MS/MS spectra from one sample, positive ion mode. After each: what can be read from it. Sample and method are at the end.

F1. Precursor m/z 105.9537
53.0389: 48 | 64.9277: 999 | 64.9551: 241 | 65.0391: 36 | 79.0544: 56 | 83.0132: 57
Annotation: Likely inorganic or metal-containing ion. It comes off at 4.0 min.

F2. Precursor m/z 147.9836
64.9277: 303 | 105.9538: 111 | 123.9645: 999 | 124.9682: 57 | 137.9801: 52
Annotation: Likely inorganic or metal-containing ion. It comes off at 4.0 min.

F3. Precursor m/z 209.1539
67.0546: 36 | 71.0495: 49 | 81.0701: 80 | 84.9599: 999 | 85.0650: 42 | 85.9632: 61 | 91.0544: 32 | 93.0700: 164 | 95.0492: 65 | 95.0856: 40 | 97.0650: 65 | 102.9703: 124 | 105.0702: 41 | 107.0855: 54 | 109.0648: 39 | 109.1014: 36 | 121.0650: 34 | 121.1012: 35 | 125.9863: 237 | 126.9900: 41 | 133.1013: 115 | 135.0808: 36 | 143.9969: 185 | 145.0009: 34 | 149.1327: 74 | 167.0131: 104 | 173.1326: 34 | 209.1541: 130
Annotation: C13H21O2+; most likely C13H20O2 as [M+H]+. No structure assigned. Much of the strong signal is not assigned to this ion. It comes off at 4.0 min.

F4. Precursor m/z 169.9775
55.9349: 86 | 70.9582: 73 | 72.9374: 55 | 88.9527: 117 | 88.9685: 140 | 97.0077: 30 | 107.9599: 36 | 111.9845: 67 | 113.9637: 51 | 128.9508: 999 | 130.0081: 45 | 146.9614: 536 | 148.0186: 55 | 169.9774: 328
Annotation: Likely inorganic or metal-containing ion. It comes off at 4.0 min.

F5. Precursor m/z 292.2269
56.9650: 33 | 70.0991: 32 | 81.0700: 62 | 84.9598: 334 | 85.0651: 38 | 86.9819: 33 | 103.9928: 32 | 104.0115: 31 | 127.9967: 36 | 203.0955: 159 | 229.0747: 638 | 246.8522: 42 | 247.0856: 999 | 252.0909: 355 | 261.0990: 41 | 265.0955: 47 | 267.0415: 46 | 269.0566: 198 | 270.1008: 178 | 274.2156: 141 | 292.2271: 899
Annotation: Composition C18H30NO2+; not identified further. A better scan would help confirm this. Much of the strong signal is not assigned to this ion. It comes off at 4.0 min.

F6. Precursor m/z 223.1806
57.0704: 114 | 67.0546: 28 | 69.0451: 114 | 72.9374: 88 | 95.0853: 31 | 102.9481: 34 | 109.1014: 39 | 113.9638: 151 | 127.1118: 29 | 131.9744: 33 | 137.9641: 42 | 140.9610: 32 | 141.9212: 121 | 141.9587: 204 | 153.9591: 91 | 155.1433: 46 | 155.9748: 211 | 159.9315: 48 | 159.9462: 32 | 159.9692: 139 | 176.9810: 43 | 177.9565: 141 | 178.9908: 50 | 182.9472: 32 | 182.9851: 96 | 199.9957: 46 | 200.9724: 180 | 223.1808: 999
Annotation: Ion formula probably C13H23N2O+. It comes off at 4.0 min.

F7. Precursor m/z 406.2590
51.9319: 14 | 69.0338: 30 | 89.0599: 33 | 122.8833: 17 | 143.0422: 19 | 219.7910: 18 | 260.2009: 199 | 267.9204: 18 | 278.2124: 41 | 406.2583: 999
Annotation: Ion formula probably C23H36NO5+. A better scan would help confirm this. It comes off at 4.0 min.
Peak formulas, by exact mass: 69.0338 = C4H5O+; 260.2009 = C17H26NO+; 278.2124 = C17H28NO2+; 406.2583 = precursor

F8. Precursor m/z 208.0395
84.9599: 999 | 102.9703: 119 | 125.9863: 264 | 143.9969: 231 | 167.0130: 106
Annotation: Probably not a sample metabolite as such: calcium adduct ion, CaC7H10N3O2+. It comes off at 4.0 min.

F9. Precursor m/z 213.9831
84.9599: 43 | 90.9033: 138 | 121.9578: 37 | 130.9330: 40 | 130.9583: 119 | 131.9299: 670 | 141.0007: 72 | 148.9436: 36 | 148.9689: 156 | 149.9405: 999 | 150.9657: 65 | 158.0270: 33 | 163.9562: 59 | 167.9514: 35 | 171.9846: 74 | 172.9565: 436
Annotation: Likely inorganic or metal-containing ion. It comes off at 4.0 min.

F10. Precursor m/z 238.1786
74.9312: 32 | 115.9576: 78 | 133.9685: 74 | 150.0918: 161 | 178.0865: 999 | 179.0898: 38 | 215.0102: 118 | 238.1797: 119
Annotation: Ion formula probably C12H25NNaO2+. Another ion of the same compound would help confirm this. Much of the strong signal is not assigned to this ion. It comes off at 4.0 min.

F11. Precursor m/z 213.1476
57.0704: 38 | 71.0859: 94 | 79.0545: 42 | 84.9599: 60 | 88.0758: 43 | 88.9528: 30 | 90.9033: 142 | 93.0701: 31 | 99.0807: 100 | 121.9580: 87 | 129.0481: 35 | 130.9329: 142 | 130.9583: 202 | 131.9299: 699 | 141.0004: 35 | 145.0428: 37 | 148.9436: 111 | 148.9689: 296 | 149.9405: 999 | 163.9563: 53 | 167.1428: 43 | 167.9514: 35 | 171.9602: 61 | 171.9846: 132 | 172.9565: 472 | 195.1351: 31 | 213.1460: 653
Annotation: Likely inorganic or metal-containing ion. A better scan would help confirm this. It comes off at 4.0 min.

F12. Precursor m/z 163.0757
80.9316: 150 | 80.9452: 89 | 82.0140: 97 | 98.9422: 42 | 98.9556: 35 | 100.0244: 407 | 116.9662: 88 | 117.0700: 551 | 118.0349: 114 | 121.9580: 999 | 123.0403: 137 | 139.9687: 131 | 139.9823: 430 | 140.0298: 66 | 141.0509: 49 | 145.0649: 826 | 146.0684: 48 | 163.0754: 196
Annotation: C10H11O2+; most likely C10H10O2 as [M+H]+. No structure assigned. Much of the strong signal is not assigned to this ion. It comes off at 4.1 min.

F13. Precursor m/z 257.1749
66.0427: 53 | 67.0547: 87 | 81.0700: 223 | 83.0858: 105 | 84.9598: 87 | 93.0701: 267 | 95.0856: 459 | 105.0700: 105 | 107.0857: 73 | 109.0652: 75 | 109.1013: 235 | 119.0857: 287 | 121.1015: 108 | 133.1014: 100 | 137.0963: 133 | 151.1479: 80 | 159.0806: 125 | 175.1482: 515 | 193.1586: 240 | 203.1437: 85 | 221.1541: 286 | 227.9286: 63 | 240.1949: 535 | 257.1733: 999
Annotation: Mass differences fit 2 H2O to 221.1541, 3 H2O to 203.1437, CH2O2 + H2O to 193.1586. By mass alone: 151.1479 C11H19+, 137.0963 C9H13O+, 121.1015 C9H13+, 109.1013 C8H13+, 109.0652 C7H9O+, 107.0857 C8H11+, 95.0856 C7H11+, 93.0701 C7H9+, 83.0858 C6H11+, 81.0700 C6H9+, 67.0547 C5H7+. It comes off at 4.1 min.

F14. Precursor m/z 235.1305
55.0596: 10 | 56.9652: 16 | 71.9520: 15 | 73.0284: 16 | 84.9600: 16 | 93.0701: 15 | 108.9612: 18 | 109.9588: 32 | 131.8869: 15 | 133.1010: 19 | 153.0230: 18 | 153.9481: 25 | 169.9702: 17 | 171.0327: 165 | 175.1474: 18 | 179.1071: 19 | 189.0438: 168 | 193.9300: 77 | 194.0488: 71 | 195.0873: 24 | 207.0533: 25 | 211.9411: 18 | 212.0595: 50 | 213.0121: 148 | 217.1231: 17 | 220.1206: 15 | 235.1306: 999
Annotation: Ion formula probably C12H20NaO3+. Another ion of the same compound would help confirm this. It comes off at 4.1 min.

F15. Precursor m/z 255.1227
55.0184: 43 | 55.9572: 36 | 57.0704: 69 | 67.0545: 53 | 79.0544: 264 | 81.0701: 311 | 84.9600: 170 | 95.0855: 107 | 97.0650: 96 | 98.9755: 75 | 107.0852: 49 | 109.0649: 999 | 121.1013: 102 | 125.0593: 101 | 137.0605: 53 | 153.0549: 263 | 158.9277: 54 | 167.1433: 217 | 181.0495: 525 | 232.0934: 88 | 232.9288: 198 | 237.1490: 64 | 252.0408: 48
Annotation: C13H19O5+; most likely C13H18O5 as [M+H]+. No structure assigned. It comes off at 4.1 min.
Peak formulas, by exact mass: 55.0184 = C3H3O+; 57.0704 = C4H9+; 67.0545 = C5H7+; 79.0544 = C6H7+; 81.0701 = C6H9+; 95.0855 = C7H11+; 97.0650 = C6H9O+; 107.0852 = C8H11+; 109.0649 = C7H9O+; 121.1013 = C9H13+; 125.0593 = C7H9O2+; 137.0605 = C8H9O2+; 153.0549 = C8H9O3+; 167.1433 = C11H19O+ (C2O4 lost); 181.0495 = C9H9O4+ (C4H10O lost)

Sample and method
Source: Mus musculus
Instrument: Q Exactive
Preparation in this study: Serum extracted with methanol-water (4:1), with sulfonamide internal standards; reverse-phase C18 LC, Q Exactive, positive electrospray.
Sample metadata: health: healthy; treatment: control (no sleep deprivation); method: C18 reverse phase, positive mode, Q Exactive; strain: C57BL/6N; extract: methanol-water (4:1); material: serum
Title: ONR Primary - plasma
